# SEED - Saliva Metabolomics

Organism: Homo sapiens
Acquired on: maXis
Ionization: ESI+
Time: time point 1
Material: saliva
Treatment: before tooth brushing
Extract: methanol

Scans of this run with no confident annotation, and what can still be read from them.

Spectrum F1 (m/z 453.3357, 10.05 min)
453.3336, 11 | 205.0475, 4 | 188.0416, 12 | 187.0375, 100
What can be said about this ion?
Ion formula probably C28H46NaO3+.
Assigned peaks: 187.0375: C9H8NaO3+; 453.3336: C28H46NaO3+ (precursor)
Ranked candidates for C28H46O3 [M+Na]+: Cc1c(O)cc2c(c1C=O)OC(C)(CCCC(C)CCCC(C)CCCC(C)C)CC2 (0.11); Cc1cc(O)c(C=O)c2c1OC(C)(CCCC(C)CCCC(C)CCCC(C)C)CC2 (0.10); CC(=O)c1c(O)ccc2c1OC(C)(CCCC(C)CCCC(C)CCCC(C)C)CC2 (0.06); CC(=O)c1cc2c(cc1O)OC(C)(CCCC(C)CCCC(C)CCCC(C)C)CC2 (0.04); not listed (0.69)

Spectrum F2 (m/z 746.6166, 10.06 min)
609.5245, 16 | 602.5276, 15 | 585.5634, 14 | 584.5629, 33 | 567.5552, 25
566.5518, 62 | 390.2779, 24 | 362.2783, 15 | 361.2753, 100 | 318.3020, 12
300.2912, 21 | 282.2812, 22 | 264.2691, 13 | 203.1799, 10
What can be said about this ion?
C42H84NO9+; most likely C42H83NO9 as [M+H]+. No structure assigned.
Assigned peaks: 203.1799: C15H23+; 264.2691: C18H34N+; 282.2812: C18H36NO+; 300.2912: C18H38NO2+; 318.3020: C18H40NO3+; 361.2753: C23H37O3+; 390.2779: C24H38O4+•; 566.5518: C36H72NO3+ loss of C6H12O6; 584.5629: C36H74NO4+ loss of C6H10O5; 602.5276: C39H70O4+•

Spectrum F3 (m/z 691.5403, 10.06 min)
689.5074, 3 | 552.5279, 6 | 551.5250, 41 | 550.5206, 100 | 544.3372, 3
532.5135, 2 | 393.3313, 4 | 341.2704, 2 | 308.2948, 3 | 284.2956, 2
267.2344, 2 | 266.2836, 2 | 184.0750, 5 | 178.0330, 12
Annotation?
Ion formula probably C37H76N2O7P+.
Assigned peaks: 550.5206: C35H68NO3+ loss of C2H8NO4P
